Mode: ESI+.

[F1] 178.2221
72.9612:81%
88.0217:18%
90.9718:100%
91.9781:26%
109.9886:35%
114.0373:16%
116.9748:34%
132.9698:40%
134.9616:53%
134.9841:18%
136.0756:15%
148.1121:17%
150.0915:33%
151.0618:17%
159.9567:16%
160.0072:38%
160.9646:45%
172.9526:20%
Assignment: No confident formula. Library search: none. CE 15.

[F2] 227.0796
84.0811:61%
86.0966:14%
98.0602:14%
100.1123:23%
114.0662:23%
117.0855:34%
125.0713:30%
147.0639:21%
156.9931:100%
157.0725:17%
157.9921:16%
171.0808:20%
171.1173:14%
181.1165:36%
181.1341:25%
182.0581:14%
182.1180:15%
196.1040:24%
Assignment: Ion formula C11H12N2NaO2+; adduct and structure open. This scan alone may not settle the call. CE 30.

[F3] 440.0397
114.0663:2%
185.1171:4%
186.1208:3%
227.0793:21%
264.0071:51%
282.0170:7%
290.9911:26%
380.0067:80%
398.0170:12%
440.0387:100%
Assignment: Reads as iron adduct ion (FeC17H20O10+). This scan alone may not settle the call. (p = 0.75). CE 10.

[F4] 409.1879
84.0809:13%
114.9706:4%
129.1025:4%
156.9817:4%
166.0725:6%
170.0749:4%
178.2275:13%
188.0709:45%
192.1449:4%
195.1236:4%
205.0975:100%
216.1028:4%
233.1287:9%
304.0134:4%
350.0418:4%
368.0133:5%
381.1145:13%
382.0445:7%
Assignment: Ion formula C22H25N4O4+; adduct and structure open. This scan alone may not settle the call. (p = 0.97). CE 15.
Fragment ions: 84.0809 C5H10N+ | 188.0709 C11H10NO2+ | 195.1236 C9H15N4O+ | 205.0975 C11H13N2O2+ | 233.1287 C13H17N2O2+

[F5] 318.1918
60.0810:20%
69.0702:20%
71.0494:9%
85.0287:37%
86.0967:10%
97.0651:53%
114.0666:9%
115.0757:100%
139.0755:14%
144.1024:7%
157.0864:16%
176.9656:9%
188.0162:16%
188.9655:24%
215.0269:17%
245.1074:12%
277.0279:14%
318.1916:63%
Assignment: Tentative composition C15H28NO6+. (p = 0.54). CE 30.
Fragment ions: 60.0810 C3H10N+ | 69.0702 C5H9+ | 71.0494 C4H7O+ | 85.0287 C4H5O2+ | 86.0967 C5H12N+ | 97.0651 C6H9O+ | 115.0757 C6H11O2+ | 139.0755 C8H11O2+ | 144.1024 C7H14NO2+ | 157.0864 C8H13O3+ | 318.1916 precursor

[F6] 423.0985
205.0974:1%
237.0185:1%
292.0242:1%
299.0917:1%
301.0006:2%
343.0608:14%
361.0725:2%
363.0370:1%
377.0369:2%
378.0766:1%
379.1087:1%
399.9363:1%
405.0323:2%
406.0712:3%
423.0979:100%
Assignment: Neutral losses: NH3 to 406.0712. Formula candidates: C25H15N2O5+ (62% of fragment height); C17H19N4O7S+ (69% of fragment height). Assuming C25H15N2O5+: main product ions: 379.1087 C24H15N2O3+, 343.0608 C21H11O5+. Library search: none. CE 10.

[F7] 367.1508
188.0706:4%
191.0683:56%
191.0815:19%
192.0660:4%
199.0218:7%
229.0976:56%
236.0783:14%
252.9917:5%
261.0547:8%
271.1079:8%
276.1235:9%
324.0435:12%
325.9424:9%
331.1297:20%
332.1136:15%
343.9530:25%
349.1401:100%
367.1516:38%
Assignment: Likely 1-beta-D-Glucopyranosyl-L-tryptophan, NC(Cc1cn(C2OC(CO)C(O)C(O)C2O)c2ccccc12)C(=O)O or a close isomer (C17H22N2O7, [M+H]+). This scan alone may not settle the call. (p = 0.80). CE 15.
Fragment ions: 191.0815 C10H11N2O2+ | 192.0660 C10H10NO3+ | 229.0976 C13H13N2O2+ | 271.1079 C15H15N2O3+ (C2H8O4 lost) | 276.1235 C15H18NO4+ (C2H5NO3 lost) | 331.1297 C17H19N2O5+ (2 H2O lost) | 332.1136 C17H18NO6+ (H2O + NH3 lost) | 349.1401 C17H21N2O6+ (H2O lost) | 367.1516 precursor
Candidates for C17H22N2O7 [M+H]+, with the chance of each: Tryptophan 2-C-mannoside, NC(Cc1c(C2OC(CO)C(O)C(O)C2O)[nH]c2ccccc12)C(=O)O, p=0.30 | 1-beta-D-Glucopyranosyl-L-tryptophan, NC(Cc1cn(C2OC(CO)C(O)C(O)C2O)c2ccccc12)C(=O)O, p=0.20 | O=C(O)C1Cc2c([nH]c3ccccc23)C(C(O)C(O)C(O)C(O)CO)N1, p=0.03 | other, p=0.47

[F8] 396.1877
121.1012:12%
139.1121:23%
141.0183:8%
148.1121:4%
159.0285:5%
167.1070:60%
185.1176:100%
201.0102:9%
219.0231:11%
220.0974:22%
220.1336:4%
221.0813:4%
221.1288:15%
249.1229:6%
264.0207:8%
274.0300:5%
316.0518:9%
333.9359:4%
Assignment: Fragments with one fitting formula: 167.1070 C10H15O2+, 141.0183 C6H5O4+, 139.1121 C9H15O+, 121.1012 C9H13+. No confident formula. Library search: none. CE 20.

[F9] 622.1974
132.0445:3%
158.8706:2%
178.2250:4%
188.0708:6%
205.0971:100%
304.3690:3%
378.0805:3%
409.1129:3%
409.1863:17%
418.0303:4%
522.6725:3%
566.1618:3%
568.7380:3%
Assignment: Formula candidates: C33H31F3N3O4S+ (71% of fragment height). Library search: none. CE 10.

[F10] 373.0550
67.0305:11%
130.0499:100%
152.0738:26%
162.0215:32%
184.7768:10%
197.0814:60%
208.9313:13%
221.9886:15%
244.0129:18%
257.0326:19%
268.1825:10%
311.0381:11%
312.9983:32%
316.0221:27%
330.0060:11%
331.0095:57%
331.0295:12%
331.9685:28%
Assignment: Neutral losses: C5H7NO3 to 244.0129. Fragments with one fitting formula: 130.0499 C5H8NO3+. No confident formula. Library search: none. CE 10.

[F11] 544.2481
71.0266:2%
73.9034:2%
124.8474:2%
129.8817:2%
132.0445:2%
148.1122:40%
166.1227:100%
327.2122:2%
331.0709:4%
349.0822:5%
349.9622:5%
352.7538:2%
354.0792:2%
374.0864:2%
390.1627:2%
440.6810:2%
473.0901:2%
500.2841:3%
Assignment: Fragments with one fitting formula: 166.1227 C10H16NO+, 148.1122 C10H14N+. Formula candidates: C28H38N3O6S+ (50% of fragment height). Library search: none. CE 25.

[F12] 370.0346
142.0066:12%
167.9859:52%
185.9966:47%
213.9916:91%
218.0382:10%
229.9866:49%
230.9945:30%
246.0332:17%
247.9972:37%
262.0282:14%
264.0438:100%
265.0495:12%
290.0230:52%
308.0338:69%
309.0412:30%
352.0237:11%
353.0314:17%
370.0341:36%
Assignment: Neutral losses: H2O to 352.0237. Formula candidates: C13H12N3O8S+ (87% of fragment height). Top candidate: [M+H]+ of C13H11N3O8S. Assuming C13H12N3O8S+: peaks explained: 352.0237 C13H10N3O7S+, 308.0338 C12H10N3O5S+, 290.0230 C12H8N3O4S+, 264.0438 C11H10N3O3S+, 262.0282 C11H8N3O3S+, 247.9972 C6H6N3O6S+, 246.0332 C11H8N3O2S+, 229.9866 C6H4N3O5S+, 218.0382 C10H8N3OS+, 213.9916 C6H4N3O4S+, 185.9966 C5H4N3O3S+, 142.0066 C4H4N3OS+. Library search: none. CE 20.

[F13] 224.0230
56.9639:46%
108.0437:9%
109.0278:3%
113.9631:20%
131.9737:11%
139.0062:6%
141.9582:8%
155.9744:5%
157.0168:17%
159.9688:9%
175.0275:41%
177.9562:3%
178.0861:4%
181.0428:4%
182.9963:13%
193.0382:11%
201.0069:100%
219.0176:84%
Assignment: Reads as calcium adduct ion (CaC8H10NO4+). (p = 0.79). CE 25.

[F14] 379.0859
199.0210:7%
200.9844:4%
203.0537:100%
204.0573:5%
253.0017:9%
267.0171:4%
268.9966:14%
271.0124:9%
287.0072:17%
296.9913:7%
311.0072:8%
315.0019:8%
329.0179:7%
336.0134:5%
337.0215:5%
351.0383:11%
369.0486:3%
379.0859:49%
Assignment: Reads as iron adduct ion (FeC12H25N3O5S+). This scan alone may not settle the call. (p = 0.75). CE 30.

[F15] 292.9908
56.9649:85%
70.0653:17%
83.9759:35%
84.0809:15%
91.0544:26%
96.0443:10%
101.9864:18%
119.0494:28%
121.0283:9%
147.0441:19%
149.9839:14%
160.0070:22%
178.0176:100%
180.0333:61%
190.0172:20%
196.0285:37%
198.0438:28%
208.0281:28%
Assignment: Reads as calcium adduct ion (CaC10H9N2O4S+). (p = 0.52). CE 60.

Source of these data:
Organism listed for the study: Homo sapiens
Study: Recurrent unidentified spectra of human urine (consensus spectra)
